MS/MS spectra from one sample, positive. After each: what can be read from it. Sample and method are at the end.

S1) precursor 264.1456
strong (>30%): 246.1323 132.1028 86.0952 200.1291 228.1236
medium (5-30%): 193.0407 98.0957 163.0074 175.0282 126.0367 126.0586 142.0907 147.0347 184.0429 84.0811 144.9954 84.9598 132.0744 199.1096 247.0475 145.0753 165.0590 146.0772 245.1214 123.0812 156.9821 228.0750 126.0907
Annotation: Ion formula probably C11H22NO6+. RT = 31 s

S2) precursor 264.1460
strong (>30%): 246.1349 [C11H20NO5+ (H2O lost)] 200.1305 [C10H18NO3+ (CH2O2 + H2O lost)] 86.0965 [C5H12N+] 228.1253 [C11H18NO4+ (2 H2O lost)]
medium (5-30%): 132.1018 [C6H14NO2+] 247.1403 218.1398 [C10H20NO4+ (CH2O2 lost)] 193.0408 84.9625 126.0922 [C7H12NO+] 122.0744 [C8H10O+•] 186.0603 130.0862 [C6H12NO2+] 88.0415 87.0323 84.0797 118.0868 [C5H12NO2+] 133.1002 123.0793 172.1188 145.0705 264.1439 [precursor] 127.0962 177.0136 171.0222 175.0309
weak (<5%): 166.0507 [C8H8NO3+ (C3H14O3 lost)] 168.0627
Annotation: Ion formula probably C11H22NO6+. Confidence 0.71. RT = 33 s

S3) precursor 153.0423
strong (>30%): 153.0428 [precursor] 110.0345 [C4H4N3O+ (HNCO lost)]
medium (5-30%): 136.0147 97.0066 142.0398 108.0194 [C4H2N3O+ (CH3NO lost)] 111.0384 120.0216 109.0622
weak (<5%): 83.0252 [C3H3N2O+ (C2H2N2O lost)] 116.9841 133.0306 137.0593 142.9691 126.0582 135.0320 [C5H3N4O+ (H2O lost)] 130.9785 82.0415 [C3H4N3+ (C2HNO2 lost)] 105.0457 140.1346 135.9397 122.9692 106.9174
Annotation: Likely formula C5H4N4O2 ([M+H]+, ion C5H5N4O2+). Confidence 0.86. RT = 35 s.
Ranked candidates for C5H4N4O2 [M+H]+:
  Oxypurinol, O=c1nc2[nH][nH]cc-2c(=O)[nH]1, p=0.23
  3-hydroxy-7H-purin-6-one, O=c1ncn(O)c2nc[nH]c12, p=0.05
  not listed, p=0.72

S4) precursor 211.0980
strong (>30%): 149.0613 [C9H9O2+ (C2H6O2 lost)] 105.0333 [C7H5O+]
medium (5-30%): 138.1250 150.0597 84.9594 172.0419 144.0642 129.9483 80.9967 [C4HO2+] 107.0407 121.0664 [C8H9O+ (C3H6O3 lost)] 77.0348 132.1031 127.0042 [C5H3O4+ (C6H12 lost)] 128.9525 203.8628 144.9605 119.0852 [C9H11+ (C2H4O4 lost)] 126.0292 157.9937 148.9742 106.0375 110.9793 171.0004 100.9352 145.9697 195.0227 196.9988
Annotation: Likely formula C11H14O4 ([M+H]+, ion C11H15O4+). Confidence 0.83. RT = 35 s.
Ranked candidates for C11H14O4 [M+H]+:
  2-(2-Hydroxyethoxy)ethyl benzoate, O=C(OCCOCCO)c1ccccc1, p=0.31
  not listed, p=0.69

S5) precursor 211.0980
strong (>30%): 149.0602 [C9H9O2+ (C2H6O2 lost)] 105.0345 [C7H5O+]
medium (5-30%): 86.0992 144.9967 150.0702 192.2310 99.0029 166.9645 153.0983 167.1458 86.0624 176.0209 172.9919 101.0236 [C4H5O3+] 165.1036 167.0727 154.0780 197.1295 102.9702 165.1337 113.0636
weak (<5%): 127.0857 130.9849 138.1196 142.9834 77.0388 [C6H5+] 110.9738 143.9950
Annotation: Likely formula C11H14O4 ([M+H]+, ion C11H15O4+). Confidence 0.84. RT = 36 s.
Ranked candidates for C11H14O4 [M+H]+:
  2-(2-Hydroxyethoxy)ethyl benzoate, O=C(OCCOCCO)c1ccccc1, p=0.33
  2-(methoxymethoxy)ethyl benzoate, COCOCCOC(=O)c1ccccc1, p=0.04
  not listed, p=0.63

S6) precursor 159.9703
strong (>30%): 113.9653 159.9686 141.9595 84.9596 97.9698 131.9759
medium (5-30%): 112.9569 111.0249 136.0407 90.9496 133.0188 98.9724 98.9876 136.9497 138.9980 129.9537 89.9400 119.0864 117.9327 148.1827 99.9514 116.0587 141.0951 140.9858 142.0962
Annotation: Reads as inorganic or metal-containing ion. Confidence 0.80. RT = 38 s

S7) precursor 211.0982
strong (>30%): 149.0594 [C9H9O2+ (C2H6O2 lost)] 105.0351 [C7H5O+]
medium (5-30%): 162.0145 167.1078 [C10H15O2+ (CO2 lost)] 176.2064 207.0223 123.9650 83.0867 [C6H11+] 131.9301
weak (<5%): 97.0647 [C6H9O+] 114.0587 150.0625 166.1221 95.9457 168.9958 193.0091 77.0412 142.9764 181.9821 106.0383 149.0274 81.0327 [C5H5O+] 120.0515 144.9531 162.0452 104.9654 168.9473 148.9996
Annotation: Likely formula C11H14O4 ([M+H]+, ion C11H15O4+). Confidence 0.83. RT = 39 s.
Ranked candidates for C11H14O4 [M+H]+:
  2-(2-Hydroxyethoxy)ethyl benzoate, O=C(OCCOCCO)c1ccccc1, p=0.38
  2-(methoxymethoxy)ethyl benzoate, COCOCCOC(=O)c1ccccc1, p=0.21
  not listed, p=0.41

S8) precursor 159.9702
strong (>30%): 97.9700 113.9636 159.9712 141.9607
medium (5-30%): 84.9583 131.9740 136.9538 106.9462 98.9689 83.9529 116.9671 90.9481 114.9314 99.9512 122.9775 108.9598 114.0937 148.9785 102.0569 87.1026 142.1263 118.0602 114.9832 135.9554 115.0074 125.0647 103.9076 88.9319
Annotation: Ion formula probably C4H2NO4S+. RT = 39 s

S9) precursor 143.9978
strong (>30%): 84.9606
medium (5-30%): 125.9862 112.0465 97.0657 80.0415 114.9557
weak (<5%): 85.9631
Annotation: Reads as inorganic or metal-containing ion. Confidence 0.80. RT = 40 s

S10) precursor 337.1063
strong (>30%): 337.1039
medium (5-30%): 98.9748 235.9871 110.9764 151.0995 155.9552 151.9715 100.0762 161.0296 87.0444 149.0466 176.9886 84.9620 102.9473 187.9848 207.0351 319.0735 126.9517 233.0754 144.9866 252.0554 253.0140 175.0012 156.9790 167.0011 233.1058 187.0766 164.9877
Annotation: Ion formula probably C18H18NaO5+. This ion alone may not settle the call. Some main peaks are unassigned, so the spectrum may be mixed. RT = 41 s

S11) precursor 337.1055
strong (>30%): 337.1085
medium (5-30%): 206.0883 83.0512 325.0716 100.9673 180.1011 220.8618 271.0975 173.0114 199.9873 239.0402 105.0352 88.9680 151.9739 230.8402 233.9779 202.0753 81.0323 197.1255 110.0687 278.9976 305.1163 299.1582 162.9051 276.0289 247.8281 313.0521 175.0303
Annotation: Composition C18H18NaO5+; not identified further. This ion alone may not settle the call. RT = 41 s

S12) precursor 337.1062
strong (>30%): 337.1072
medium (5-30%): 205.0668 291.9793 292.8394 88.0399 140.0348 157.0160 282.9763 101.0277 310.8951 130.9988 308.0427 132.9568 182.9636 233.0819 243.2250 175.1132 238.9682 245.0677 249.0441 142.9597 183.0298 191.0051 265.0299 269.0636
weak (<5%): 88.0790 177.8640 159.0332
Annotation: Composition C18H18NaO5+; not identified further. This ion alone may not settle the call. RT = 42 s

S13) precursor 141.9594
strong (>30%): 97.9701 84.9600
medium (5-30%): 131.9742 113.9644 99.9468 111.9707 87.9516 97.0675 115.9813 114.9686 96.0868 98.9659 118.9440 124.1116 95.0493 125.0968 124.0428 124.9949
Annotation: Reads as inorganic or metal-containing ion. Confidence 0.80. RT = 43 s

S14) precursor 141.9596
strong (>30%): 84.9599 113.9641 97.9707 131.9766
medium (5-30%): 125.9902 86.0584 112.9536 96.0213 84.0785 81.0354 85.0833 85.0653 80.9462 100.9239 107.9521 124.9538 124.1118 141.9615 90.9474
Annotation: Reads as inorganic or metal-containing ion. Confidence 0.80. RT = 44 s

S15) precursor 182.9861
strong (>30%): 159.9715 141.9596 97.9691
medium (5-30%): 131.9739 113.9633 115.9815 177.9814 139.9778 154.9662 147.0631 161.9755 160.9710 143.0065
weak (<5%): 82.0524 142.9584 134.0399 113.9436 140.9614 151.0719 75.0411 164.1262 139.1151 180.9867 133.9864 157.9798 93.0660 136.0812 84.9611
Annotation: Reads as inorganic or metal-containing ion. Confidence 0.80. RT = 44 s

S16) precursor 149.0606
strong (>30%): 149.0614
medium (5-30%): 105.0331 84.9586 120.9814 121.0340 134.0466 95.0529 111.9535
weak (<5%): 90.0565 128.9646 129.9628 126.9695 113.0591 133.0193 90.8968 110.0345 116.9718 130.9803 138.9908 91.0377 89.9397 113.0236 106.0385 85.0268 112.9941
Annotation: Composition C9H9O2+; not identified further. RT = 44 s

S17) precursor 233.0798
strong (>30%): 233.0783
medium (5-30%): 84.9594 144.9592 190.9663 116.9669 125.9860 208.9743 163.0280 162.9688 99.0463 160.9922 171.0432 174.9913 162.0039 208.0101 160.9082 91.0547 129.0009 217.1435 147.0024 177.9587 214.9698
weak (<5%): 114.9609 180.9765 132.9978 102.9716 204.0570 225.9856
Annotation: Composition C11H14NaO4+; not identified further. This ion alone may not settle the call. Some main peaks are unassigned, so the spectrum may be mixed. RT = 45 s

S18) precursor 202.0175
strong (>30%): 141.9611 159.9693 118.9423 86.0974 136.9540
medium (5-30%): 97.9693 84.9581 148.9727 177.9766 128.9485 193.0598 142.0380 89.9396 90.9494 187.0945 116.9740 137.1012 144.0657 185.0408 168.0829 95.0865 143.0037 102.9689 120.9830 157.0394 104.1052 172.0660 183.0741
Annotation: Not annotated. RT = 45 s

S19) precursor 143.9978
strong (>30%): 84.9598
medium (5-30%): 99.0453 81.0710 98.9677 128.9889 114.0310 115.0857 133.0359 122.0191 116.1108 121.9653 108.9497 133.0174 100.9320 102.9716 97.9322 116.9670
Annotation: Reads as inorganic or metal-containing ion. This scan alone may not settle the call. Confidence 0.69. RT = 45 s

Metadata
Source: Homo sapiens
MS platform: maXis
Clinical group: rotavirus vaccine responder
Extract: 90% ethanol
Cesarean delivery: No
Material: stool
Treatment: antibiotic use: <1 week
Project: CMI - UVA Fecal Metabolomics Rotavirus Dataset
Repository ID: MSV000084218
